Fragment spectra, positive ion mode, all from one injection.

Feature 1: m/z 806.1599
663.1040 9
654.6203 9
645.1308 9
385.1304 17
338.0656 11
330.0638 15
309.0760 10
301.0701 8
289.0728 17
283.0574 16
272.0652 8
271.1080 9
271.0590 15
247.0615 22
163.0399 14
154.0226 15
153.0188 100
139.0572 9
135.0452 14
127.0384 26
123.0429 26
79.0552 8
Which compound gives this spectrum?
By mass alone: 127.0384 C6H7O3+. Eluted at 6.8 min.

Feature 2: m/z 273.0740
214.0850 7
186.0680 8
181.0683 5
181.0001 8
180.0057 7
161.0626 7
151.0419 9
147.0449 7
123.0439 100 C7H7O2+
113.0515 6
111.0070 8 C5H3O3+
110.9751 6
105.0495 7
102.9900 12
78.0407 7
77.0404 11
Annotation?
Likely formula C15H12O5 ([M+H]+, ion C15H13O5+). A better scan would help confirm this. Eluted at 7.1 min.

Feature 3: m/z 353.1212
231.0624 11
215.0724 10
203.0685 10
192.0795 9
191.0697 100 C11H11O3+
190.0633 18
189.0529 18
176.0479 14
175.0730 21
173.0594 21 C11H9O2+
163.0757 18 C10H11O2+
149.8849 9
147.0445 10 C9H7O2+
145.0497 34 C6H9O4+
135.0450 10
127.0394 26 C6H7O3+
117.0687 15 C9H9+
99.0444 13 C5H7O2+
97.0273 22 C5H5O2+
85.0295 10
73.0285 14 C3H5O2+
69.0334 39 C4H5O+
Identity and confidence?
Likely formula C17H20O8 ([M+H]+, ion C17H21O8+). Eluted at 7.3 min.

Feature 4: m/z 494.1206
494.1258 26 C21H24N3O9S+ precursor
420.0917 11
419.0981 10 C15H21N3O9S+•
365.0826 38 C19H15N3O3S+•
348.0672 19 C20H14NO3S+
347.0701 100 C16H15N2O5S+
301.0634 10 C15H13N2O3S+
263.0503 11 C8H11N2O8+
262.0515 34
246.0610 16 C9H12NO7+
245.0255 48
244.0438 50 C9H10NO7+
219.0089 15 C9H5N3O2S+•
218.0331 10 C4H12NO7S+
217.0722 10
217.0351 15
216.0654 35 C12H10NO3+
210.0549 10 C13H8NO2+
201.0565 9
164.0889 10
163.0373 11 C7H5N3O2+•
84.0435 26 C4H6NO+
Best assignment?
Likely formula C21H23N3O9S ([M+H]+, ion C21H24N3O9S+). Eluted at 6.7 min.
Chance of each structure for C21H23N3O9S [M+H]+: CC1=C(SCC(NC(=O)CCC(N)C(=O)O)C(=O)NCC(=O)O)C(=O)c2c(O)cccc2C1=O (0.50); other (0.50)

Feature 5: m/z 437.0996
437.1006 21 C19H21N2O8S+ precursor
309.0647 42 C14H15NO5S+•
308.1213 14
308.0580 100 C14H14NO5S+
307.9278 14
291.0323 37 C14H11O5S+
287.0588 14 C12H15O6S+
261.0427 15 C10H13O6S+
246.0906 14 C17H12NO+
245.0282 54 C9H9O8+
219.0110 61 C11H7O3S+
216.0654 14 C12H10NO3+
204.0659 15 C11H10NO3+
199.0190 18 C3H7N2O8+
189.1201 15
181.0479 21
167.0700 15 C9H11O3+
153.0550 14 C8H9O3+
130.0494 21 C5H8NO3+
121.0250 14 C2H5N2O4+
115.0549 15 C9H7+
93.0275 14
Which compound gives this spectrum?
Likely formula C19H20N2O8S ([M+H]+, ion C19H21N2O8S+). A better scan would help confirm this. Eluted at 6.6 min.

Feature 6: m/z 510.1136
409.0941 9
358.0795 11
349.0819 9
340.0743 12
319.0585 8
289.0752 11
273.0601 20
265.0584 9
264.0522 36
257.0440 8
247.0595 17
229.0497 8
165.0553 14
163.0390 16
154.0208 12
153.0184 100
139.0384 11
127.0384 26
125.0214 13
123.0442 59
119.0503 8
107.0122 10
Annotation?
By mass alone: 139.0384 C7H7O3+, 127.0384 C6H7O3+, 123.0442 C7H7O2+. Eluted at 7.0 min.

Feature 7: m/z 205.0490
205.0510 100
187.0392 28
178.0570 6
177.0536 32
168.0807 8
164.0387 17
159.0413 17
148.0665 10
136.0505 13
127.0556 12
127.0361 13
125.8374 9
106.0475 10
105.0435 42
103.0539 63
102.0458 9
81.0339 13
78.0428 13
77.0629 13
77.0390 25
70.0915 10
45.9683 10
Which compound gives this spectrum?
Precursor loses H2O to 187.0392, CO to 177.0536. By mass alone: 103.0539 C8H7+, 81.0339 C5H5O+, 77.0390 C6H5+. Eluted at 7.0 min.

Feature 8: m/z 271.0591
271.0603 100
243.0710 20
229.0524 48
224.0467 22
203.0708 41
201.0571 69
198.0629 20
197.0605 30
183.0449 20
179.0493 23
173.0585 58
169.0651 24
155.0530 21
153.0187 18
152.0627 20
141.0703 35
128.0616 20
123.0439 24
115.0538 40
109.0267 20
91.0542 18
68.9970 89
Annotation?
Ion formula C15H11O5+; adduct and structure open. May be an in-source fragment. Eluted at 6.7 min.

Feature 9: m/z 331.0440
207.0521 5
180.0351 13
179.0561 14
179.0337 100 C9H7O4+
171.0600 4
161.1054 3
153.0187 9 C7H5O4+
143.0318 11
111.0417 4
107.0124 6
105.0711 4
96.0460 3
79.0186 6 C5H3O+
Identity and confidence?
Tentative composition C16H11O8+. A better scan would help confirm this. Eluted at 6.7 min.

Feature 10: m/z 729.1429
729.1506 9 C37H29O16+ precursor
578.1212 6
559.1269 7
443.0993 5
441.0774 6
433.0899 9 C24H17O8+
407.0775 11
289.0704 16 C15H13O6+
288.0577 5
287.0565 14
272.0668 7
271.0581 16
269.0416 6
259.0614 5
247.0624 23
245.0447 7 C13H9O5+
163.0393 16 C9H7O3+
154.0210 10
153.0177 100 C7H5O4+
139.0384 11 C7H7O3+
127.0379 14 C6H7O3+
123.0438 13 C7H7O2+
Which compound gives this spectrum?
Likely formula C37H28O16 ([M+H]+, ion C37H29O16+). Eluted at 6.9 min.

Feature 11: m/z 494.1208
494.1201 50 C21H24N3O9S+ precursor
431.0922 14
419.0911 42 C19H19N2O7S+ (C2H5NO2 lost)
365.0803 100 C16H17N2O6S+
348.0758 16
348.0553 12 C19H12N2O3S+•
347.0697 93 C16H15N2O5S+
274.0778 13 C10H14N2O7+•
262.0529 43 C13H12NO3S+
245.0272 54 C7H7N3O7+•
244.0429 60 C13H10NO2S+
235.0419 14 C12H11O3S+
217.0679 14
217.0282 18
216.0655 98 C12H10NO3+
204.0691 17 C8H14NO3S+
189.0525 14 C9H7N3O2+•
153.0649 12 C7H9N2O2+
130.0491 22 C5H8NO3+
116.0175 15
109.0762 12 C6H9N2+
84.0440 36 C4H6NO+
Best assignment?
Tentative composition C21H24N3O9S+. Eluted at 7.3 min.
Chance of each structure for C21H23N3O9S [M+H]+: CC1=C(SCC(NC(=O)CCC(N)C(=O)O)C(=O)NCC(=O)O)C(=O)c2c(O)cccc2C1=O (0.12); other (0.88)

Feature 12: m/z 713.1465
441.0833 8
410.0953 18
409.0906 100 C22H17O8+
353.1520 6 C25H21O2+
301.0703 7 C16H13O6+
300.0585 11
299.0549 14 C16H11O6+
295.0614 10
287.0569 13
285.0741 5 C16H13O5+
284.0617 21
283.0599 90 C16H11O5+
273.0769 6
271.0576 8
259.0636 8
237.0553 15
216.0798 6
175.0436 5
163.0364 5
153.0208 11
139.0381 9 C7H7O3+
123.0421 8
Which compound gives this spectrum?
Likely formula C37H28O15 ([M+H]+, ion C37H29O15+). Eluted at 6.7 min.

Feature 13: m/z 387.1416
387.1427 19 C21H23O7+ precursor
358.1358 7
357.1305 12
325.1288 2
235.1006 4
203.0691 4
181.0464 5
167.0974 3
167.0692 6 C9H11O3+
153.0516 3
145.0634 5
138.0634 8
137.0593 100 C8H9O2+
131.0471 3
122.0369 9
117.0678 6
115.0585 3
107.0456 3
100.0876 3
94.0389 4
93.0322 3
91.0545 3
What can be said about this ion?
Tentative composition C21H23O7+. Eluted at 6.6 min.

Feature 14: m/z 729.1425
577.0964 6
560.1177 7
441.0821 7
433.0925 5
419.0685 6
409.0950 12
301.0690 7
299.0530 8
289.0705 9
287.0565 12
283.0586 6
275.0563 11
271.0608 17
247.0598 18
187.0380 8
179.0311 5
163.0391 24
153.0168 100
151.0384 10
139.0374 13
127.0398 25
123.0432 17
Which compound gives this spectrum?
Likely formula C37H28O16 ([M+H]+, ion C37H29O16+). Eluted at 6.5 min.

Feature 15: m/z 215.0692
215.0684 44 C13H11O3+ precursor
189.0553 9
188.0788 7
187.0754 100 C12H11O2+ (CO lost)
185.9952 7
171.0432 11 C11H7O2+ (C2H4O lost)
159.0785 27
154.0572 7
145.0621 14
144.0582 17
141.0678 10
131.0845 9 C10H11+ (C3O3 lost)
128.0606 10
116.9803 9
116.0627 20 C9H8+•
115.0543 58 C9H7+
105.0476 10
103.0545 8 C8H7+
91.0554 15
80.9641 7
77.0424 8
53.0395 9
Best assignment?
Ion formula C13H11O3+; adduct and structure open. A better scan would help confirm this. Eluted at 7.3 min.
Chance of each structure for C13H10O3 [M+H]+: 4,5'-Dimethylangelicin, Cc1cc2c(ccc3c(C)cc(=O)oc32)o1 (0.15); anhydrobarakol, Cc1cc2cc(=O)cc3oc(C)cc(o1)c23 (0.04); 2-(5-methylfuran-2-yl)-1-benzofuran-6-ol, Cc1ccc(-c2cc3ccc(O)cc3o2)o1 (0.03); other (0.78)

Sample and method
Species: Nepenthes x ventrata
Instrument: Bruker Daltonics maXis series
Method: concentrated injection, positive mode
Treatment: fed Drosophila melanogaster
Time: 72 h
Extract: polar (methanol buffer)
Material: leaf blade
Dataset: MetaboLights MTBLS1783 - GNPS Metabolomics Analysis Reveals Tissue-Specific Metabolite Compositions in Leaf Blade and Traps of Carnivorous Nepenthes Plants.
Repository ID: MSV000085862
